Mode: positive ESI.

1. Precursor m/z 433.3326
mz[57.071]=3.72|mz[71.086]=10.10 = C5H11+|mz[85.103]=10.87|mz[119.089]=2.73|mz[127.148]=9.39 = C9H19+|mz[133.083]=1.92|mz[135.080]=4.20 = C9H11O+|mz[141.161]=2.97|mz[149.024]=41.99 = C8H5O3+|mz[167.038]=2.87|mz[275.154]=5.53|mz[275.174]=7.37|mz[289.177]=15.11|mz[293.176]=5.71 = C17H25O4+ (C10H20 lost)|mz[307.186]=5.84|mz[307.197]=2.92|mz[350.179]=9.35|mz[350.202]=3.12|mz[350.246]=4.16|mz[416.217]=8.50|mz[416.265]=2.27|mz[433.334]=100.00 = C27H45O4+ (precursor)
Likely formula C27H44O4 ([M+H]+, ion C27H45O4+). Class: Benzene and substituted derivatives. This scan alone may not settle the call. Confidence 0.92. RT 5.0 min.
Candidates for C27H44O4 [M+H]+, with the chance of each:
- 2-O-decyl 1-O-nonyl benzene-1,2-dicarboxylate, CCCCCCCCCCOC(=O)c1ccccc1C(=O)OCCCCCCCCC: 13%
- something else: 87%

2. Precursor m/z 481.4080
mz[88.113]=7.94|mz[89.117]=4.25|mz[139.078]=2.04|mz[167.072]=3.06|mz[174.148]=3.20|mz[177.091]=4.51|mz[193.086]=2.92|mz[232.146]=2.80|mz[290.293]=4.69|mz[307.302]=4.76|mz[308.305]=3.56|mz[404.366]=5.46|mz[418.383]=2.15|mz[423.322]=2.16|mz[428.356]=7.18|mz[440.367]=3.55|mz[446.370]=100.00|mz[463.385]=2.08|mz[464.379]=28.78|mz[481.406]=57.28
Mass differences fit H2O + NH3 to 446.370. Low-mass fragments fit 88.113 C5H14N+. RT 5.0 min.

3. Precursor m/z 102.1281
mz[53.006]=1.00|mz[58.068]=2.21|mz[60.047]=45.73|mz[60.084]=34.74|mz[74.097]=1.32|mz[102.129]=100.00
Ion formula probably C6H16N+. RT 5.0 min.

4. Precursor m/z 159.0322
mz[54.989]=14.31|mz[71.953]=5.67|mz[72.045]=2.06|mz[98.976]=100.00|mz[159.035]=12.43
Reads as inorganic or metal-containing ion. Confidence 0.80. RT 5.0 min.

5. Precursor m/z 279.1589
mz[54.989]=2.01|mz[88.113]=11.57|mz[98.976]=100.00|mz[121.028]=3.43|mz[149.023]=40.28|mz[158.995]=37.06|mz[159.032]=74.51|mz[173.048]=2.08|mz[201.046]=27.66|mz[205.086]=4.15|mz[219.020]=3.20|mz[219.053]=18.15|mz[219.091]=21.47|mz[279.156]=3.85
Ion formula probably C16H23O4+. Possibly formed in the source. Some main peaks are unassigned, so the spectrum may be mixed. RT 5.0 min.

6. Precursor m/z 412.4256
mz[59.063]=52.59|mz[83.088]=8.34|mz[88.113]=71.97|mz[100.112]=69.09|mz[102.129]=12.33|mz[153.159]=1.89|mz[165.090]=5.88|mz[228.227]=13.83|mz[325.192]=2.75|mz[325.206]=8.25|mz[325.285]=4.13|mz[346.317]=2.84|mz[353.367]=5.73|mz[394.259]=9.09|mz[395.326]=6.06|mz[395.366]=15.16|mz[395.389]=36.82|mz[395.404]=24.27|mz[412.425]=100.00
Low-mass fragments fit 102.129 C6H16N+, 100.112 C6H14N+, 88.113 C5H14N+. RT 5.0 min.

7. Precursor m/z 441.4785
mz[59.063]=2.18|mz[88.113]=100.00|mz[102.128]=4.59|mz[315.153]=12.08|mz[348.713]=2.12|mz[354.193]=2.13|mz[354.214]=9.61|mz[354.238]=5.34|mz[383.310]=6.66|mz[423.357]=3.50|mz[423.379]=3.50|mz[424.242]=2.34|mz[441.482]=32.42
Low-mass fragments fit 88.113 C5H14N+. Candidate ion formulas, none certain: C28H61N2O+ 0.19. RT 5.0 min.

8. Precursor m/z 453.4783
mz[59.061]=11.24 = C2H7N2+|mz[84.084]=4.64|mz[88.113]=80.86 = C5H14N+|mz[100.112]=44.84 = C6H14N+|mz[102.128]=100.00 = C6H16N+|mz[123.114]=8.42|mz[133.088]=8.75|mz[315.125]=8.98|mz[352.361]=14.24|mz[354.372]=50.00 = C23H48NO+ (C6H13N lost)|mz[393.205]=20.06|mz[393.321]=5.01|mz[411.377]=15.39|mz[436.369]=36.97|mz[453.481]=78.48 = C29H61N2O+ (precursor)
Ion formula probably C29H61N2O+. Confidence 0.52. RT 5.0 min.

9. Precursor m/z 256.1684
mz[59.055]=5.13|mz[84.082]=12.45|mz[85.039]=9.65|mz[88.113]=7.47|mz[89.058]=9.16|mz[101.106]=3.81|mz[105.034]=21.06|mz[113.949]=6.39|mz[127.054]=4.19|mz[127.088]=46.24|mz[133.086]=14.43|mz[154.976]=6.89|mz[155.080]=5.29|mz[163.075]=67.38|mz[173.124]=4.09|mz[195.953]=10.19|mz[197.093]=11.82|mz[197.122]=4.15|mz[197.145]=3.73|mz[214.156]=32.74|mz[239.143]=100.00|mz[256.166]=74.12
Low-mass fragments fit 88.113 C5H14N+, 84.082 C5H10N+. RT 5.1 min.

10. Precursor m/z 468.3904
mz[88.113]=2.13|mz[89.061]=4.91|mz[133.086]=9.47|mz[177.112]=4.13|mz[180.174]=1.39|mz[195.126]=1.84|mz[239.152]=2.37|mz[283.175]=51.66 = C12H27O7+ (C12H27N lost)|mz[381.236]=1.30|mz[433.406]=1.60|mz[450.428]=2.26|mz[451.361]=17.29 = C24H51O7+ (NH3 lost)|mz[451.453]=1.81|mz[468.390]=100.00 = C24H54NO7+ (precursor)
Tentatively Hexaethylene glycol monododecyl ether, CCCCCCCCCCCCOCCOCCOCCOCCOCCOCCO or a related isomer (C24H50O7, [M+NH4]+). Class: Organooxygen compounds. Confidence 0.51. RT 5.1 min.
Candidates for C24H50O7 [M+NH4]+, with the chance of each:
- Hexaethylene glycol monododecyl ether, CCCCCCCCCCCCOCCOCCOCCOCCOCCOCCO: 27%
- CCCCCCCCCCC(C)OCCOCCOCCOCCOCCOCCO (in silico): 4%
- CCCCCCCC(CCCC)OCCOCCOCCOCCOCCOCCO: 3%
- something else: 66%

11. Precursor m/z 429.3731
mz[88.112]=4.59|mz[95.086]=2.04|mz[102.129]=4.99|mz[103.128]=2.73|mz[137.092]=2.43|mz[137.103]=2.38|mz[165.090]=100.00 = C10H13O2+|mz[179.107]=2.40|mz[191.110]=4.96|mz[205.120]=7.86|mz[429.373]=49.85 = C29H49O2+ (precursor)
Ion formula C29H49O2+; adduct and structure open. This scan alone may not settle the call. Confidence 0.96. RT 5.1 min.

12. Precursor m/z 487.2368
mz[147.021]=14.70 = C5H8O3P+|mz[147.119]=3.18|mz[165.033]=4.20|mz[229.010]=2.60|mz[305.035]=6.19 = C11H15O6P2+ (C13H26 lost)|mz[361.099]=14.94 = C15H23O6P2+ (C9H18 lost)|mz[417.158]=100.00 = C19H31O6P2+ (C5H10 lost)|mz[487.236]=48.78 = C24H41O6P2+ (precursor)
Likely formula C24H40O6P2 ([M+H]+, ion C24H41O6P2+). Confidence 0.78. RT 5.1 min.
Candidates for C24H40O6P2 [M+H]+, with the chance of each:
- CC(C)(C)COP1OCC2(CO1)COP(Oc1ccc(C(C)(C)C)cc1C(C)(C)C)OC2 (in silico): 20%
- something else: 80%

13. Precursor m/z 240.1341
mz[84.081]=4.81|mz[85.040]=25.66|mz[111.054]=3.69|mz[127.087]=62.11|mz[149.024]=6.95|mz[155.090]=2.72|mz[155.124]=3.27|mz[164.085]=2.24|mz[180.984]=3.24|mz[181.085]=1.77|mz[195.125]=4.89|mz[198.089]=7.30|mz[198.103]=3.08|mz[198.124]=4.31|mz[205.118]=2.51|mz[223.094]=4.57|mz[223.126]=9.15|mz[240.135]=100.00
Low-mass fragments fit 85.040 C3H5N2O+, 84.081 C5H10N+. Candidate ion formulas, none certain: C11H18N3O3+ 0.21. RT 5.2 min.

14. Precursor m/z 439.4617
mz[59.061]=2.79|mz[88.113]=100.00 = C5H14N+|mz[239.141]=5.97|mz[240.151]=7.75|mz[340.364]=5.87|mz[352.228]=6.40|mz[352.362]=18.70|mz[379.289]=77.39|mz[380.279]=5.32|mz[422.357]=4.67|mz[422.372]=7.01|mz[439.460]=65.38 = C28H59N2O+ (precursor)
Ion formula probably C28H59N2O+. This scan alone may not settle the call. Confidence 0.87. RT 5.2 min.

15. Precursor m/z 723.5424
mz[500.484]=0.56|mz[540.475]=17.92|mz[664.466]=27.29 = C36H68NNaO6P+ (C3H9N lost)|mz[723.540]=100.00 = C39H77N2NaO6P+ (precursor)
A weak lead: SM 34:2;O2, C39H77N2O6P, [M+Na]+. Confidence 0.55. RT 5.3 min.

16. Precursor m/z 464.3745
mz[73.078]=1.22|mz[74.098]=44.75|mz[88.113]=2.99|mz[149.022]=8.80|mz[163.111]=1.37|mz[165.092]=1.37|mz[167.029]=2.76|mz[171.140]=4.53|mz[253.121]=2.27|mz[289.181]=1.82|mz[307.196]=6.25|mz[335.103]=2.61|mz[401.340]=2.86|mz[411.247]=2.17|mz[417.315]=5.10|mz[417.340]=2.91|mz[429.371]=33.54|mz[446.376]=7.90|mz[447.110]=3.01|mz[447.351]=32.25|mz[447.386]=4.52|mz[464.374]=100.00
Ion formula probably C28H50NO4+. This scan alone may not settle the call. RT 5.3 min.

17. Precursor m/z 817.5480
mz[163.112]=2.56|mz[179.106]=2.16|mz[217.158]=17.71 = C15H21O+|mz[219.174]=85.11 = C15H23O+|mz[260.165]=8.70 = C16H22NO2+|mz[346.177]=23.28 = C18H24N3O4+|mz[508.280]=2.01|mz[564.343]=81.05 = C33H46N3O5+|mz[576.270]=2.86|mz[632.334]=27.61 = C36H46N3O7+ (C12H27N lost)|mz[688.395]=34.38 = C40H54N3O7+ (C8H19N lost)|mz[744.457]=19.73 = C44H62N3O7+ (C4H11N lost)|mz[782.511]=35.08 = C48H68N3O6+ (H2O + NH3 lost)|mz[817.547]=100.00 = C48H73N4O7+ (precursor)
Likely formula C48H69N3O7 ([M+NH4]+, ion C48H73N4O7+). Class: Benzene and substituted derivatives. Confidence 0.74. RT 5.3 min.
Candidates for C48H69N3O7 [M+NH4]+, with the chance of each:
- CC(C)(C)c1cc(Cn2c(=O)n(Cc3cc(C(C)(C)C)c(O)c(C(C)(C)C)c3)c(=O)n(C(O)c3cc(C(C)(C)C)c(O)c(C(C)(C)C)c3)c2=O)cc(C(C)(C)C)c1O (in silico): 12%
- CC(C)(C)c1cc(Cn2c(=O)n(Cc3cc(C(C)(C)C)c(O)c(C(C)(C)C)c3)c(=O)n(Cc3cc(C(C)(C)C)c(O)c(C(C)(C)CO)c3)c2=O)cc(C(C)(C)C)c1O (in silico): 4%
- something else: 84%

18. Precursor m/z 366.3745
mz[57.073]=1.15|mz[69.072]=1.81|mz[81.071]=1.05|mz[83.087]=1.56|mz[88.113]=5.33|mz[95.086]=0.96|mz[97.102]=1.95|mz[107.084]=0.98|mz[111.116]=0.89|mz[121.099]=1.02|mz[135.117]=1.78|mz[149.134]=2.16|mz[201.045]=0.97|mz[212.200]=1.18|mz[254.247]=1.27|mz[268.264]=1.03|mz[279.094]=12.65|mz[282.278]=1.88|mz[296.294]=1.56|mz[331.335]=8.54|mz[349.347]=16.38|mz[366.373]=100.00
Mass differences fit NH3 to 349.347. Low-mass fragments fit 135.117 C10H15+, 97.102 C7H13+, 95.086 C7H11+, 81.071 C6H9+. RT 5.3 min.

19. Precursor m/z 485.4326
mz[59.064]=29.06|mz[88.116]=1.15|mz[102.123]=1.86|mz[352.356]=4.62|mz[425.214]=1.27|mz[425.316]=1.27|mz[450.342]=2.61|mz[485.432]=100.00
Ion formula probably C28H57N2O4+. Another ion of the same compound would help confirm this. RT 5.3 min.

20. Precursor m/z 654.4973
mz[119.086]=16.02 = C9H11+|mz[120.090]=4.73|mz[461.435]=100.00 = C31H57O2+ (C6H11NO6 lost)|mz[485.440]=7.09|mz[503.439]=4.82|mz[526.436]=3.23|mz[534.351]=2.40|mz[581.231]=2.81|mz[583.439]=2.30|mz[601.443]=11.53 = C37H61O6+ (2 H2O + NH3 lost)|mz[637.302]=10.40|mz[637.465]=4.46 = C37H65O8+ (NH3 lost)
Likely formula C37H64O8 ([M+NH4]+, ion C37H68NO8+). Confidence 0.77. RT 5.4 min.

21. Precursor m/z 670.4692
mz[119.086]=22.78 = C9H11+|mz[385.295]=3.12|mz[519.368]=5.04 = C31H51O6+ (C9H13NO lost)|mz[533.364]=5.15|mz[653.441]=100.00 = C40H61O7+ (NH3 lost)|mz[670.467]=46.48 = C40H64NO7+ (precursor)
Likely formula C40H60O7 ([M+NH4]+, ion C40H64NO7+). Confidence 0.79. RT 5.4 min.
Candidates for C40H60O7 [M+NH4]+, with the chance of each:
- CCCCCCCCCCCCCCCCCC(=O)OCC(O)C1OC(c2ccc(C)cc2)OC2COC(c3ccc(C)cc3)OC21: 30%
- CCCCCCCCCCCCCCCCCC(=O)OCC(O)C1OC(c2ccc(C)c(C)c2)OC2COC(c3ccccc3)OC21 (in silico): 3%
- CCCCCCCCCCCCCCCC(=O)OCC(O)C1OC(c2ccc(CC)cc2)OC2COC(c3ccc(CC)cc3)OC21 (in silico): 3%
- something else: 64%

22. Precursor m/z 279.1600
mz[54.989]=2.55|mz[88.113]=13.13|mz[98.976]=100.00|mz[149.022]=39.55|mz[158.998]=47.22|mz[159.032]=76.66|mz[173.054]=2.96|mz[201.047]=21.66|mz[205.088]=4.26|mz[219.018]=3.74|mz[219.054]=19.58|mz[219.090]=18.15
Likely calcium adduct ion: CaC10H27N2O4+. Confidence 0.73. RT 5.4 min.

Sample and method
Species: Rattus norvegicus
Study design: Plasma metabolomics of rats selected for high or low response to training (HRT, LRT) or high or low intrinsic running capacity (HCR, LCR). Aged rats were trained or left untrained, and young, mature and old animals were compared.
This injection: material: plasma; treatment: untrained control; sex: Male; method: RP LC-QTOF; strain: low capacity runner (LCR); time: 14 week of age
Title: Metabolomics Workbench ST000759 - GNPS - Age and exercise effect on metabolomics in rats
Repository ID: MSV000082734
